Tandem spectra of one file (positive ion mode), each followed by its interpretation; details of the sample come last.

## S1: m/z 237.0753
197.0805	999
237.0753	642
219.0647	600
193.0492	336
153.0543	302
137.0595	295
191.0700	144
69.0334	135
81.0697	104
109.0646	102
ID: Tentatively Radicinin, CC=Cc1cc2c(c(=O)o1)C(=O)C(O)C(C)O2 or a related isomer (C12H12O5, [M+H]+). (p = 0.51). Eluted at 381 s.
Possible structures for C12H12O5 [M+H]+ (probability): Radicinin, CC=Cc1cc2c(c(=O)o1)C(=O)C(O)C(C)O2 (0.34); CC=Cc1cc2c(c(=O)o1)C(=O)C(O)(CC)O2 (0.12); none of these (0.54)
Peaks: 69.0334 = C4H5O+ (C8H8O4 lost); 81.0697 = C6H9+ (C6H4O5 lost); 109.0646 = C7H9O+ (C5H4O4 lost); 137.0595 = C8H9O2+ (C4H4O3 lost); 153.0543 = C8H9O3+ (C4H4O2 lost); 191.0700 = C11H11O3+ (CH2O2 lost); 193.0492 = C10H9O4+ (C2H4O lost); 219.0647 = C12H11O4+ (H2O lost); 237.0753 = C12H13O5+ precursor

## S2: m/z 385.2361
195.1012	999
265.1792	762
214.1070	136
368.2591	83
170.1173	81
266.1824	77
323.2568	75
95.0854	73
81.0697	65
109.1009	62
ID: Ion formula probably C24H33O4+. (p = 0.86). Eluted at 430 s.
Possible structures for C24H32O4 [M+H]+ (probability): Resibufogenin, CC12CCC(O)CC1CCC1C2CCC2(C)C(c3ccc(=O)oc3)CC3OC312 (0.26); none of these (0.74)
Peaks: 81.0697 = C6H9+; 95.0854 = C7H11+; 109.1009 = C8H13+; 195.1012 = C11H15O3+ (C13H18O lost); 265.1792 = C16H25O3+ (C8H8O lost)

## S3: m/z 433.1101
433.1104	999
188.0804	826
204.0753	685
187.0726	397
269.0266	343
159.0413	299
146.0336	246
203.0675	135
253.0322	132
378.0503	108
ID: Formula candidates: C19H22NaO10+, score 0.18. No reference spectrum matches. Eluted at 322 s.

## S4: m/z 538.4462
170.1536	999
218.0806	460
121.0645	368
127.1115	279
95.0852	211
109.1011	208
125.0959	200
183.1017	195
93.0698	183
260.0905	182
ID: Ion formula probably C32H60NO5+. A better scan would help confirm this. (p = 0.76). Eluted at 435 s.
Peaks: 93.0698 = C7H9+; 95.0852 = C7H11+; 109.1011 = C8H13+; 121.0645 = C8H9O+; 125.0959 = C8H13O+; 127.1115 = C8H15O+; 170.1536 = C10H20NO+; 183.1017 = C10H15O3+

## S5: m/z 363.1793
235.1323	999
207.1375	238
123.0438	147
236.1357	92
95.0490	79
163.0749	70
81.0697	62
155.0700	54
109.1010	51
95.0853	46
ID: Likely formula C20H26O6 ([M+H]+, ion C20H27O6+). (p = 0.82). Eluted at 351 s.
Peaks: 81.0697 = C6H9+; 95.0490 = C6H7O+; 95.0853 = C7H11+; 109.1010 = C8H13+; 123.0438 = C7H7O2+; 155.0700 = C8H11O3+; 163.0749 = C10H11O2+; 207.1375 = C13H19O2+ (C7H8O4 lost); 235.1323 = C14H19O3+ (C6H8O3 lost)

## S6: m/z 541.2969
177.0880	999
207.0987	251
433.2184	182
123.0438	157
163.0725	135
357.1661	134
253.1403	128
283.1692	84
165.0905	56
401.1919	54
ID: Small ions: 123.0438 C7H7O2+. No formula scored well. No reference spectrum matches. Eluted at 341 s.

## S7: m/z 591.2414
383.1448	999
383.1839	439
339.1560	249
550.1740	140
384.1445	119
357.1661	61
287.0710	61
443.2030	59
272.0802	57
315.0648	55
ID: Ion formula probably C28H40NaO12+. This ion alone may not settle the call. (p = 0.69). Eluted at 359 s.
Peaks: 315.0648 = C20H11O4+; 339.1560 = C19H24NaO4+; 357.1661 = C19H26NaO5+; 383.1448 = C20H24NaO6+; 383.1839 = C23H27O5+; 443.2030 = C23H32NaO7+ (C5H8O5 lost)

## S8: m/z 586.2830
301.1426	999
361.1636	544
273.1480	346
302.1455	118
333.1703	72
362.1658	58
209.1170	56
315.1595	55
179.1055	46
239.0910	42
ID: Likely formula C28H40O12 ([M+NH4]+, ion C28H44NO12+). (p = 0.78). Eluted at 361 s.
Peaks: 179.1055 = C11H15O2+; 209.1170 = C12H17O3+; 239.0910 = C12H15O5+; 273.1480 = C17H21O3+; 301.1426 = C18H21O4+; 315.1595 = C19H23O4+; 361.1636 = C20H25O6+

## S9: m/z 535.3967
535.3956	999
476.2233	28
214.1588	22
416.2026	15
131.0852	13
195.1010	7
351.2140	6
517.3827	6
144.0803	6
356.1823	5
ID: Small ions: 144.0803 C10H10N+, 131.0852 C10H11+. No formula scored well. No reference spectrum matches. Eluted at 339 s.

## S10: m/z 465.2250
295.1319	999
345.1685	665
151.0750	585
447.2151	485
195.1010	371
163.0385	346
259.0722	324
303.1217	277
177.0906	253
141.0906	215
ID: Ion formula probably C28H33O6+. A better scan would help confirm this. (p = 0.87). Eluted at 386 s.
Peaks: 141.0906 = C8H13O2+; 151.0750 = C9H11O2+; 163.0385 = C9H7O3+; 177.0906 = C11H13O2+; 195.1010 = C11H15O3+; 295.1319 = C19H19O3+ (C9H14O3 lost); 303.1217 = C17H19O5+ (C11H14O lost); 345.1685 = C20H25O5+ (C8H8O lost); 447.2151 = C28H31O5+ (H2O lost)

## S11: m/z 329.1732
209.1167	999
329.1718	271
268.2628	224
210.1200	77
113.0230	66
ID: Ion formula probably C20H25O4+. (p = 0.65). Eluted at 357 s.
Peaks: 113.0230 = C5H5O3+; 209.1167 = C12H17O3+ (C8H8O lost); 329.1718 = C20H25O4+ precursor

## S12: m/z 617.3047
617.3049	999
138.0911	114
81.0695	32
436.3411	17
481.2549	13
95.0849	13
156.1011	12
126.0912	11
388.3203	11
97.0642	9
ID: Small ions: 138.0911 C8H12NO+, 126.0912 C7H12NO+, 97.0642 C6H9O+, 95.0849 C7H11+, 81.0695 C6H9+. No formula scored well. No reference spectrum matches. Eluted at 406 s.

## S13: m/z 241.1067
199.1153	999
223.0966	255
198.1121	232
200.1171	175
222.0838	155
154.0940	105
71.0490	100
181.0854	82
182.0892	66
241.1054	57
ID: Composition C12H17O5+; not identified further. A better scan would help confirm this. Much of the strong signal is not assigned to this ion. Eluted at 423 s.

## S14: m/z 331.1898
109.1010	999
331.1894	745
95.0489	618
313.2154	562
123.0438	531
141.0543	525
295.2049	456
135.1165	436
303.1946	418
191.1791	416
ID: Ion formula probably C20H27O4+. This ion alone may not settle the call. (p = 0.55). Eluted at 420 s.
Peaks: 95.0489 = C6H7O+; 109.1010 = C8H13+; 123.0438 = C7H7O2+; 135.1165 = C10H15+ (C10H12O4 lost); 141.0543 = C7H9O3+ (C13H18O lost); 191.1791 = C14H23+ (C6H4O4 lost); 303.1946 = C19H27O3+ (CO lost); 331.1894 = C20H27O4+ precursor

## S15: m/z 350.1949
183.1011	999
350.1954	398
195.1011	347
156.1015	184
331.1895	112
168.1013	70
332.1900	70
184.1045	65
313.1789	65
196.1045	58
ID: Ion formula probably C19H28NO5+. (p = 0.65). Eluted at 362 s.
Peaks: 156.1015 = C8H14NO2+ (C11H14O3 lost); 168.1013 = C9H14NO2+ (C10H14O3 lost); 183.1011 = C10H15O3+ (C9H13NO2 lost); 195.1011 = C11H15O3+ (C8H13NO2 lost); 350.1954 = C19H28NO5+ precursor

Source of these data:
Species: Alternaria
Mass spectrometer: Q Exactive
Material: fungal culture extract
Time: 3 weeks
Extract: ethyl acetate
Method: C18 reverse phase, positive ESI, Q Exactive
Title: Chemical and Genetic Fungal Diversity
Keywords: LCMS, ALTERNARIA
